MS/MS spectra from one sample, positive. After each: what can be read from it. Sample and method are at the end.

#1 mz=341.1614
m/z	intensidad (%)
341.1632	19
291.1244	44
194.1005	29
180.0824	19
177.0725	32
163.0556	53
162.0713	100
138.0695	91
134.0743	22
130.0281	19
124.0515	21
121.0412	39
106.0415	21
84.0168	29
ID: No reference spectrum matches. No formula scored well. RT = 135 s

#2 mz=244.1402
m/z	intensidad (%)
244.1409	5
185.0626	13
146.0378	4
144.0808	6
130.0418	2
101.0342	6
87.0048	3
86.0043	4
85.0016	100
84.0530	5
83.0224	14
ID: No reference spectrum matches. No formula scored well. Fragments with one fitting formula: 101.0342 C3H5N2O2+. RT = 90 s

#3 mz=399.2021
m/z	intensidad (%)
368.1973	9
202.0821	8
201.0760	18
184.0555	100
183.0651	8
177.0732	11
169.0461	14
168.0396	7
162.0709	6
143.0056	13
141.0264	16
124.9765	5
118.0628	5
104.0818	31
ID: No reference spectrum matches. No formula scored well. Fragments with one fitting formula: 168.0396 C6H6N3O3+, 104.0818 C3H10N3O+. RT = 189 s

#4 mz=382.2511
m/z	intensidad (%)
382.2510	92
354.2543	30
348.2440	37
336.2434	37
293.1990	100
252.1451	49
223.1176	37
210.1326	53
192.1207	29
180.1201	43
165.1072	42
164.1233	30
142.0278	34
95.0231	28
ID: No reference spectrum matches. No formula scored well. Neutral losses: CO to 354.2543, CH2O2 to 336.2434. Fragments with one fitting formula: 95.0231 C4H3N2O+. RT = 235 s

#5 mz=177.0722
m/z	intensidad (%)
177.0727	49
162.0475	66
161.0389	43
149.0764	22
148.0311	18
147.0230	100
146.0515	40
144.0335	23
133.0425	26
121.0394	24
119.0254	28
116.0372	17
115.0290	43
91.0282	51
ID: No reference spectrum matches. No formula scored well. Neutral losses: CO to 149.0764. RT = 156 s

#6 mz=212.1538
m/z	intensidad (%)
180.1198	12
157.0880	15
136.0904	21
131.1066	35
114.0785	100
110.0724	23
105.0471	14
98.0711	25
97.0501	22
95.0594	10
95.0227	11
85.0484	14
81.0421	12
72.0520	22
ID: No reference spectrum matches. No formula scored well. RT = 212 s

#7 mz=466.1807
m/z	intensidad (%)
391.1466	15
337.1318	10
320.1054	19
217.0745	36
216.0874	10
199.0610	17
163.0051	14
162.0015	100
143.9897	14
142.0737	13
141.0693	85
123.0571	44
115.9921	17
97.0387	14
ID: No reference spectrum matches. No formula scored well. Neutral losses: C2H5NO2 to 391.1466. Fragments with one fitting formula: 141.0693 C11H9+. RT = 125 s

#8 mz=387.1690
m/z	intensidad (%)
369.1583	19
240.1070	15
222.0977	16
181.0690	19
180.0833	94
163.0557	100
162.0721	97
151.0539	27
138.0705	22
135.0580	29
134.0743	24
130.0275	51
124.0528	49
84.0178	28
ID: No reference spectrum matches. No formula scored well. Neutral losses: H2O to 369.1583. RT = 56 s

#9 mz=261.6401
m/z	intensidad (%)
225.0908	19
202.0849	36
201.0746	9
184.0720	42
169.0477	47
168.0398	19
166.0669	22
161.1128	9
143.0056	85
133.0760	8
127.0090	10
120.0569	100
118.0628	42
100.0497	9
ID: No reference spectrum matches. No formula scored well. RT = 236 s

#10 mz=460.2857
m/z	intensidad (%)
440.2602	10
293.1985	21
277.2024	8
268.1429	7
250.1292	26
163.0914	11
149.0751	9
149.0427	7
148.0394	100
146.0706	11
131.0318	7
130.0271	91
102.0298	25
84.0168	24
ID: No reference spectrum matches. No formula scored well. Fragments with one fitting formula: 146.0706 C8H8N3+. RT = 219 s

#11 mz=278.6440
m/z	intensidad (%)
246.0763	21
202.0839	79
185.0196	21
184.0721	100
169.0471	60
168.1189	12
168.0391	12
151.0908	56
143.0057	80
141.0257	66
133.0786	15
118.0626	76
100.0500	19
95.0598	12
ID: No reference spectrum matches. No formula scored well. RT = 208 s

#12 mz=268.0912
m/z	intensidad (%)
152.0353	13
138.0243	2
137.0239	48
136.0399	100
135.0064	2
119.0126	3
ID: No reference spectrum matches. Tentative formulas, best first: C9H15N3NaO5+ (score 0.08, explains 76%). RT = 25 s

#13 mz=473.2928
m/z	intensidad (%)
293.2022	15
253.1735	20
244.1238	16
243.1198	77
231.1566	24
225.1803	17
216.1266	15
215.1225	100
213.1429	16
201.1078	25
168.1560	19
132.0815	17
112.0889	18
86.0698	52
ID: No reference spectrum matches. No formula scored well. Fragments with one fitting formula: 132.0815 C9H10N+. RT = 180 s

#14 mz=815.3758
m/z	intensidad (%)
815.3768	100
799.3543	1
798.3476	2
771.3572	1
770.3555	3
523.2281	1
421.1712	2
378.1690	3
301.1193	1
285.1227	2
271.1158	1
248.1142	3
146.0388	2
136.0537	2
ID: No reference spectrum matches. No formula scored well. Neutral losses: NH3 to 798.3476, CH3NO to 770.3555. RT = 224 s

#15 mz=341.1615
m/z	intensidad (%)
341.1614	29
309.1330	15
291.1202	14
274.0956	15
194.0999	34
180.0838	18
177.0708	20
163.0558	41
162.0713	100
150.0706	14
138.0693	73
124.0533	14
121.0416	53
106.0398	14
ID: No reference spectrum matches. No formula scored well. Fragments with one fitting formula: 106.0398 C5H4N3+. RT = 68 s

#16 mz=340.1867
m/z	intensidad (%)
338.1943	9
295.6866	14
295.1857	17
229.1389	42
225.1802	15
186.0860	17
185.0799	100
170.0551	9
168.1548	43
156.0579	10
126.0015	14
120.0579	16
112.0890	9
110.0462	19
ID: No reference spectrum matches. No formula scored well. Fragments with one fitting formula: 170.0551 C6H8N3O3+. RT = 193 s

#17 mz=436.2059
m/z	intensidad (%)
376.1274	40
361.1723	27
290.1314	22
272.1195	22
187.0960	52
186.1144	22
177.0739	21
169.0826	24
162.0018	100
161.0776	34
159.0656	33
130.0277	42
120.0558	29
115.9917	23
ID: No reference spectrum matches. No formula scored well. Neutral losses: C2H5NO2 to 361.1723. RT = 185 s

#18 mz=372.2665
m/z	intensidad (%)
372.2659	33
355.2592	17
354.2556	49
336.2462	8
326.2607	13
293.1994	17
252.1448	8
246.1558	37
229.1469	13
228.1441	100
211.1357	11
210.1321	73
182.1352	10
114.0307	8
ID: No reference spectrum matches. No formula scored well. Neutral losses: H2O to 354.2556, CH2O2 to 326.2607. RT = 216 s

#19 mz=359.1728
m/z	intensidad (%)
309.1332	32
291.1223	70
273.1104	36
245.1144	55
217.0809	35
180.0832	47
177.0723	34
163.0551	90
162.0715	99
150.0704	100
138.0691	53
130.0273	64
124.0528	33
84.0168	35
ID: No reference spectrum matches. No formula scored well. Fragments with one fitting formula: 163.0551 C13H7+. RT = 29 s

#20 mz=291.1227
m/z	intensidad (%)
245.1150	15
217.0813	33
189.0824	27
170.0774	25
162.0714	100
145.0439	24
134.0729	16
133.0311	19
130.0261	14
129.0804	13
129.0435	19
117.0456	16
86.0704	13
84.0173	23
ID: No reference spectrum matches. No formula scored well. RT = 146 s

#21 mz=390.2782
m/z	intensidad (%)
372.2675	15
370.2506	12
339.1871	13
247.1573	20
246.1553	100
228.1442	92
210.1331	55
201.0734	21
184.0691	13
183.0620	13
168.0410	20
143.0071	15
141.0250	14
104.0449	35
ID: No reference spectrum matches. No formula scored well. Neutral losses: H2O to 372.2675. RT = 201 s

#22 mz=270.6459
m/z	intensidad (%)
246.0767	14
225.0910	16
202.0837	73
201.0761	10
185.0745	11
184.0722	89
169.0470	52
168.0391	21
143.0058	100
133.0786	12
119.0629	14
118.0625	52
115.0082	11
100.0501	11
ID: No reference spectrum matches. No formula scored well. RT = 237 s

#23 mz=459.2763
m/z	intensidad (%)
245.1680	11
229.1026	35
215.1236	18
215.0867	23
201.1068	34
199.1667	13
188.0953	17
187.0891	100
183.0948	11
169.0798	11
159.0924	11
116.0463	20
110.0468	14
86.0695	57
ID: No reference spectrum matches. No formula scored well. RT = 178 s

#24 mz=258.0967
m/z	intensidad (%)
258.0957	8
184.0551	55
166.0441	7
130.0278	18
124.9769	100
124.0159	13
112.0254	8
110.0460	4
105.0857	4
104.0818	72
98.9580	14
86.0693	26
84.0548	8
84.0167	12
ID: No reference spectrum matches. No formula scored well. Fragments with one fitting formula: 104.0818 C3H10N3O+, 84.0548 C3H6N3+. RT = 21 s

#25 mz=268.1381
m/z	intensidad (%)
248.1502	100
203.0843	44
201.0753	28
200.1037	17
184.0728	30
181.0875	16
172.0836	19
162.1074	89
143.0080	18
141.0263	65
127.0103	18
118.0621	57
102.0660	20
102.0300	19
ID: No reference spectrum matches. No formula scored well. Fragments with one fitting formula: 102.0660 C3H8N3O+. RT = 223 s

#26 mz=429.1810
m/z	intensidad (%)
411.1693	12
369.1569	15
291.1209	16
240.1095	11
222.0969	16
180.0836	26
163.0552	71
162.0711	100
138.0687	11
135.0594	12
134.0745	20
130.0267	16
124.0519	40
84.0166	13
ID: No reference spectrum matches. No formula scored well. Neutral losses: H2O to 411.1693. RT = 124 s

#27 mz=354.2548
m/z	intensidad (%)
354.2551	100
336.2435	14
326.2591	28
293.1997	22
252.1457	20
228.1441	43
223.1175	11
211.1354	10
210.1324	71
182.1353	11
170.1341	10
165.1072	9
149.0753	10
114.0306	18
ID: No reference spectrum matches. No formula scored well. Neutral losses: H2O to 336.2435, CO to 326.2591. RT = 232 s

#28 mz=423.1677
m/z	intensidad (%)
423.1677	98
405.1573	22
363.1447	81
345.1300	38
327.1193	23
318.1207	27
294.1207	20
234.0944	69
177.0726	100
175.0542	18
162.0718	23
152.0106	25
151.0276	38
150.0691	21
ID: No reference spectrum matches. No formula scored well. Neutral losses: H2O to 405.1573, C2H4O2 to 363.1447. RT = 130 s

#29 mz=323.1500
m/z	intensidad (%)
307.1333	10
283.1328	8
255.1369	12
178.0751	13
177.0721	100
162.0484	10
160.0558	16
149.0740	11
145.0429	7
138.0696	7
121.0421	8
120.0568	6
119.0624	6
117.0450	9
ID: Best ion formula, uncertain: C17H23O6+. This scan alone may not settle the call. Much of the strong signal is not assigned to this ion. RT = 176 s

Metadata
Sample origin: Ramariopsis kunzei
Instrument: impact HD
Study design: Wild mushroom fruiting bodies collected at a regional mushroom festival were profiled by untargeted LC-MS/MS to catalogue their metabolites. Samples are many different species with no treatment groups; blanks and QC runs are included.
Material: mushroom fruiting body tissue
Extract: methanol
Setting: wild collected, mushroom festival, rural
Project: Mount Pisgah Mushrooms 2019 Samples
Tags: Mushrooms, Mount Pisgah
